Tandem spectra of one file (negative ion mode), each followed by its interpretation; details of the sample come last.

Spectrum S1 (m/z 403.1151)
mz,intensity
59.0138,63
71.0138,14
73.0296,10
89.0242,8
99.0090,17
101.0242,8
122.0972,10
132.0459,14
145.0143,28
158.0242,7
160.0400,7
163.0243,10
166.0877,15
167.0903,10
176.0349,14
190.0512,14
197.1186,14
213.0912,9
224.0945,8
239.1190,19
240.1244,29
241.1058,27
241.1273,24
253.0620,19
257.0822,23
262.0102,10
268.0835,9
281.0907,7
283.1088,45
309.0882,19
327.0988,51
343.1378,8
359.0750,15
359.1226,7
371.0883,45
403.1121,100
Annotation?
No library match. No confident formula. Neutral losses: CH4O to 371.0883. Fragments with one fitting formula: 122.0972 C8H12N-, 101.0242 C4H5O3-, 99.0090 C4H3O3-, 89.0242 C3H5O3-, 73.0296 C3H5O2-, 71.0138 C3H3O2-, 59.0138 C2H3O2-. CE 27.5.

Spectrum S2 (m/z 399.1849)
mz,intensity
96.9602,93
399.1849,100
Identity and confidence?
C20H31O6S-; most likely C20H32O6S as [M-H]-. No structure assigned. (p = 0.81). CE 27.5.
Structure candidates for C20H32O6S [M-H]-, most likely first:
  CC1C(OS(=O)(=O)O)CCC2(C)C1CCC1(C)C(C3CCC(=O)O3)CCC12, p=13%
  CC1(CCOS(=O)(=O)O)CCC2C(=CCC3C(C)(C(=O)O)CCCC23C)C1, p=4%
  none of these, p=83%
Fragment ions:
  96.9602 = HO4S-
  399.1849 = precursor

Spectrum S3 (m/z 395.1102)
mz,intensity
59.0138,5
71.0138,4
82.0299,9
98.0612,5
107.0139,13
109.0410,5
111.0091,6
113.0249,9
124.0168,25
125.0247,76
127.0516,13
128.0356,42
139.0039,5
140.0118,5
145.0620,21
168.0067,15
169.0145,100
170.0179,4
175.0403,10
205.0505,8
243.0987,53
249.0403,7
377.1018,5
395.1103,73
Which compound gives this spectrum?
C17H19N2O9-; most likely C17H20N2O9 as [M-H]-. No structure assigned. (p = 0.85). CE 27.5.
Fragment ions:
  59.0138 = C2H3O2-
  71.0138 = C3H3O2-
  82.0299 = C4H4NO-
  98.0612 = C5H8NO-
  109.0410 = C5H5N2O-
  111.0091 = C5H3O3-
  113.0249 = C5H5O3-
  124.0168 = C6H4O3-•
  125.0247 = C6H5O3-
  127.0516 = C5H7N2O2-
  128.0356 = C5H6NO3-
  145.0620 = C5H9N2O3-
  168.0067 = C7H4O5-•
  169.0145 = C7H5O5-
  175.0403 = C10H7O3-
  205.0505 = C11H9O4- (loss of C6H10N2O5)
  243.0987 = C10H15N2O5- (loss of C7H4O4)
  249.0403 = C12H9O6- (loss of C5H10N2O3)
  395.1103 = precursor

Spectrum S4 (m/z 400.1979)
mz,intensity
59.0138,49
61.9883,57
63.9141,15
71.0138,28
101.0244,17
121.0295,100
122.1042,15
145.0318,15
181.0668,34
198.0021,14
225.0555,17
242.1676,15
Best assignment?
Ion formula probably C19H30NO8-. (p = 0.62). CE 27.5.
Fragment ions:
  59.0138 = C2H3O2-
  71.0138 = C3H3O2-
  101.0244 = C4H5O3-
  121.0295 = C7H5O2-
  181.0668 = C13H9O-
  242.1676 = C17H22O-•

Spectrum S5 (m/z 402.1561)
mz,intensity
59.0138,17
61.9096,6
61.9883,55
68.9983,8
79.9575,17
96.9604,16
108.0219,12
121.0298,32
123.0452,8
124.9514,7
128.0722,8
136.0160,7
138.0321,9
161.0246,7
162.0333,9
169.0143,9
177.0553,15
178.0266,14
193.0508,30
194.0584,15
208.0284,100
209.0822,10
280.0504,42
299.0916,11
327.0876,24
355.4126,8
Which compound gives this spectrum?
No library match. No confident formula. Fragments with one fitting formula: 128.0722 C6H10NO2-, 123.0452 C7H7O2-, 59.0138 C2H3O2-. CE 27.5.

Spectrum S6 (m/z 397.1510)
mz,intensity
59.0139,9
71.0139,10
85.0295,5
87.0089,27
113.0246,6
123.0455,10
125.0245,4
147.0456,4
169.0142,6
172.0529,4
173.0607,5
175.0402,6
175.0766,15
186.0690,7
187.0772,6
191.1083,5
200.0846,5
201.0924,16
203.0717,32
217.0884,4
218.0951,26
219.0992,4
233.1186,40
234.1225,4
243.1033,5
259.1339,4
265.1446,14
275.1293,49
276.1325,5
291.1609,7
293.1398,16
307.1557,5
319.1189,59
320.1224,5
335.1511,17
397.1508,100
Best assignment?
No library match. Tentative formulas, best first: C19H25O9- (100% of fragment height); C20H29O4S2- (97% of fragment height). If right, neutral C19H26O9, [M-H]-. Assuming C19H25O9-: fragments: 335.1511 C18H23O6-, 319.1189 C17H19O6-, 307.1557 C17H23O5-, 293.1398 C16H21O5-, 291.1609 C17H23O4-, 275.1293 C16H19O4-, 265.1446 C15H21O4-, 259.1339 C16H19O3-, 243.1033 C15H15O3-, 233.1186 C14H17O3-, 203.0717 C12H11O3-, 201.0924 C13H13O2-, 191.1083 C12H15O2-, 187.0772 C12H11O2-, 175.0766 C11H11O2-, 175.0402 C10H7O3-, 173.0607 C11H9O2-, 169.0142 C7H5O5-, 147.0456 C9H7O2-, 125.0245 C6H5O3-, 123.0455 C7H7O2-, 113.0246 C5H5O3-, 87.0089 C3H3O3-, 85.0295 C4H5O2-, 71.0139 C3H3O2-, 59.0139 C2H3O2-. CE 27.5.

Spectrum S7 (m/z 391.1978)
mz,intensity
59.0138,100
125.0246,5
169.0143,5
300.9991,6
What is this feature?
C18H31O9-; most likely C18H32O9 as [M-H]-. No structure assigned. (p = 0.71). CE 27.5.
Fragment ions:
  59.0138 = C2H3O2-
  125.0246 = C6H5O3-
  169.0143 = C7H5O5-

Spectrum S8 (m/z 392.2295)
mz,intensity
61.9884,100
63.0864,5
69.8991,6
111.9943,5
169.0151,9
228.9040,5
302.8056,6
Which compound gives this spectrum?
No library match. Tentative formulas, best first: C18H34NO8- (52% of fragment height). CE 27.5.

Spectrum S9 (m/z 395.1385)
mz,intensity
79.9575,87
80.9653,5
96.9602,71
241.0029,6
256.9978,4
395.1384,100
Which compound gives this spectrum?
C16H27O9S-; most likely C16H28O9S as [M-H]-. No structure assigned. (p = 0.85). CE 27.5.
Fragment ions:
  80.9653 = HO3S-
  96.9602 = HO4S-
  241.0029 = C6H9O8S- (loss of C10H18O)
  256.9978 = C6H9O9S- (loss of C10H18)
  395.1384 = precursor

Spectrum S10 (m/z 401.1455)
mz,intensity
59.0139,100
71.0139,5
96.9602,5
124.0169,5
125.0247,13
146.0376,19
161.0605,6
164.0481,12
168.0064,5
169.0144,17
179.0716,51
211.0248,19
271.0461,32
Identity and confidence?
Tentatively coniferin, COc1cc(C=CCO)ccc1OC1OC(CO)C(O)C(O)C1O or a related isomer (C16H22O8, [M+CH3COO]-). Likely class: Organooxygen compounds. (p = 0.61). CE 27.5.
Structure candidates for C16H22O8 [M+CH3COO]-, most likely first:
  coniferin, COc1cc(C=CCO)ccc1OC1OC(CO)C(O)C(O)C1O, p=61%
  COc1ccc(C=CCO)cc1OC1OC(CO)C(O)C(O)C1O, p=3%
  none of these, p=36%
Fragment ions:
  59.0139 = C2H3O2-
  71.0139 = C3H3O2-
  125.0247 = C6H5O3-
  146.0376 = C9H6O2-•
  161.0605 = C10H9O2-
  164.0481 = C9H8O3-•
  169.0144 = C7H5O5-
  179.0716 = C10H11O3-
  211.0248 = C9H7O6- (loss of C9H18O4)
  271.0461 = C11H11O8- (loss of C7H14O2)

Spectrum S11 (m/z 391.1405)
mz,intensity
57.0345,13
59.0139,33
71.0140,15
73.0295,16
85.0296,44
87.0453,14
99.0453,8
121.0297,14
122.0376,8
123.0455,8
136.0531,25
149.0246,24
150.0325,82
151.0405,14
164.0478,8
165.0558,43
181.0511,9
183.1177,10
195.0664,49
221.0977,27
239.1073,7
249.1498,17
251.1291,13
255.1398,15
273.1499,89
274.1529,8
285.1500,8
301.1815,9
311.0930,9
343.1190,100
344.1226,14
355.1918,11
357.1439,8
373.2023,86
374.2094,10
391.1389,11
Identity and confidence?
Ion formula probably C20H23O8-. (p = 0.58). CE 27.5.
Fragment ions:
  57.0345 = C3H5O-
  59.0139 = C2H3O2-
  71.0140 = C3H3O2-
  73.0295 = C3H5O2-
  85.0296 = C4H5O2-
  87.0453 = C4H7O2-
  99.0453 = C5H7O2-
  121.0297 = C7H5O2-
  123.0455 = C7H7O2-
  136.0531 = C8H8O2-•
  149.0246 = C8H5O3-
  150.0325 = C8H6O3-•
  151.0405 = C8H7O3-
  165.0558 = C9H9O3-
  181.0511 = C9H9O4-
  183.1177 = C14H15-
  195.0664 = C10H11O4- (loss of C10H12O4)
  221.0977 = C16H13O- (loss of C4H10O7)
  239.1073 = C16H15O2- (loss of C4H8O6)
  251.1291 = C14H19O4- (loss of C6H4O4)
  255.1398 = C17H19O2- (loss of C3H4O6)
  273.1499 = C17H21O3- (loss of C3H2O5)
  285.1500 = C18H21O3- (loss of C2H2O5)
  311.0930 = C18H15O5- (loss of C2H8O3)
  343.1190 = C19H19O6- (loss of CH4O2)
  391.1389 = precursor

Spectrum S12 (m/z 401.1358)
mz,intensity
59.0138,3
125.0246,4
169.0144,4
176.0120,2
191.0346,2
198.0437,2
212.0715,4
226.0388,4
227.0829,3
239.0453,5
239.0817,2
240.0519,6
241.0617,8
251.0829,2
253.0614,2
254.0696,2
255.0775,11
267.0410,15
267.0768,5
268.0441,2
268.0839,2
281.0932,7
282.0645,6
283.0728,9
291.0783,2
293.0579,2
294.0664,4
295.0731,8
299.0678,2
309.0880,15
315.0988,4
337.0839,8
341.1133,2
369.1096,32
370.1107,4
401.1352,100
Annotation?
C20H21N2O7-; most likely C20H22N2O7 as [M-H]-. No structure assigned. (p = 0.86). CE 27.5.
Fragment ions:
  59.0138 = C2H3O2-
  125.0246 = C6H5O3-
  169.0144 = C7H5O5-
  191.0346 = C10H7O4-
  212.0715 = C13H10NO2- (loss of C7H11NO5)
  227.0829 = C13H11N2O2- (loss of C7H10O5)
  240.0519 = C10H10NO6- (loss of C10H11NO)
  241.0617 = C13H9N2O3- (loss of C7H12O4)
  251.0829 = C15H11N2O2- (loss of C5H10O5)
  253.0614 = C14H9N2O3- (loss of C6H12O4)
  255.0775 = C14H11N2O3- (loss of C6H10O4)
  267.0768 = C15H11N2O3- (loss of C5H10O4)
  268.0839 = C12H14NO6- (loss of C8H7NO)
  281.0932 = C16H13N2O3- (loss of C4H8O4)
  282.0645 = C15H10N2O4-•
  283.0728 = C15H11N2O4- (loss of C5H10O3)
  291.0783 = C17H11N2O3- (loss of C3H10O4)
  295.0731 = C16H11N2O4- (loss of C4H10O3)
  299.0678 = C15H11N2O5- (loss of C5H10O2)
  309.0880 = C17H13N2O4- (loss of C3H8O3)
  315.0988 = C16H15N2O5- (loss of C4H6O2)
  337.0839 = C18H13N2O5- (loss of C2H8O2)
  369.1096 = C19H17N2O6- (loss of CH4O)
  401.1352 = precursor

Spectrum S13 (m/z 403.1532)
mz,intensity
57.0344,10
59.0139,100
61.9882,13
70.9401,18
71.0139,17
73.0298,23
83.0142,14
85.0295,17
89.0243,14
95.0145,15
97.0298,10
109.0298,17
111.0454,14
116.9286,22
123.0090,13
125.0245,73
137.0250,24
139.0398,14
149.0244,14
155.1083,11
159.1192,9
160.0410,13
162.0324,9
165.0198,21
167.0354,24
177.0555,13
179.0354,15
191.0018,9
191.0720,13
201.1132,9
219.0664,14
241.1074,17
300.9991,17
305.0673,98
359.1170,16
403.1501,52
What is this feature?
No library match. No confident formula. Fragments with one fitting formula: 155.1083 C9H15O2-, 125.0245 C6H5O3-, 111.0454 C6H7O2-, 109.0298 C6H5O2-, 97.0298 C5H5O2-, 95.0145 C5H3O2-, 89.0243 C3H5O3-, 85.0295 C4H5O2-, 83.0142 C4H3O2-, 73.0298 C3H5O2-, 71.0139 C3H3O2-, 59.0139 C2H3O2-, 57.0344 C3H5O-. CE 27.5.

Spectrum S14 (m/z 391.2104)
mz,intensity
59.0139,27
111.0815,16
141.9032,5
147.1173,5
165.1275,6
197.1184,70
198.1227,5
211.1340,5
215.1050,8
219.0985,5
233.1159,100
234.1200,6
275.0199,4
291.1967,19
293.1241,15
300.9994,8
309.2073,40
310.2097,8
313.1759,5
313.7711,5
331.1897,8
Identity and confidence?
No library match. No confident formula. Fragments with one fitting formula: 111.0815 C7H11O-, 59.0139 C2H3O2-. CE 27.5.

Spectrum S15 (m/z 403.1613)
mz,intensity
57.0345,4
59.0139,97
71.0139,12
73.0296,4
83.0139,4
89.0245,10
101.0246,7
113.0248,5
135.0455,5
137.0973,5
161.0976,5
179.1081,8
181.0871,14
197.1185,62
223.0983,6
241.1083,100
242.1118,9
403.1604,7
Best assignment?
Tentatively CC(=CC=CCC(C)C(O)CC(=O)O)C(=O)OC1OC(CO)C(O)C(O)C1O or a related isomer (C18H28O10, [M-H]-). (p = 0.51). CE 27.5.
Fragment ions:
  57.0345 = C3H5O-
  59.0139 = C2H3O2-
  71.0139 = C3H3O2-
  73.0296 = C3H5O2-
  83.0139 = C4H3O2-
  89.0245 = C3H5O3-
  101.0246 = C4H5O3-
  113.0248 = C5H5O3-
  135.0455 = C8H7O2-
  137.0973 = C9H13O-
  161.0976 = C11H13O-
  179.1081 = C11H15O2-
  181.0871 = C10H13O3-
  197.1185 = C11H17O3-
  223.0983 = C12H15O4- (loss of C6H12O6)
  241.1083 = C12H17O5- (loss of C6H10O5)
  403.1604 = precursor

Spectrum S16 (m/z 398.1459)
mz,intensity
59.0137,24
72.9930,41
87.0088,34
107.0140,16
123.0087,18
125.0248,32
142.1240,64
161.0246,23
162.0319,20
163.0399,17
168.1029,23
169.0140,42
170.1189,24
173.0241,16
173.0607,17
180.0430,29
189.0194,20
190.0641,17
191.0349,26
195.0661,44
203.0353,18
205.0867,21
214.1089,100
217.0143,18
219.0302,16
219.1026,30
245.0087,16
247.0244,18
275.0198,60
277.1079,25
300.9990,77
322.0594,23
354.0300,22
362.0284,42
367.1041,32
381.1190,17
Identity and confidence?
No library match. No confident formula. Neutral losses: NH3 to 381.1190, CH5N to 367.1041, C8H13NO5 to 195.0661. Fragments with one fitting formula: 170.1189 C9H16NO2-, 142.1240 C8H16NO-, 125.0248 C6H5O3-, 87.0088 C3H3O3-, 72.9930 C2HO3-, 59.0137 C2H3O2-. CE 27.5.

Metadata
Source given for the study: Stachyurus yunnanensis
Acquired on: Q Exactive
Data set: Reference metabolome of Stachyurus yunnanensis, several tissues, redundant spectra removed
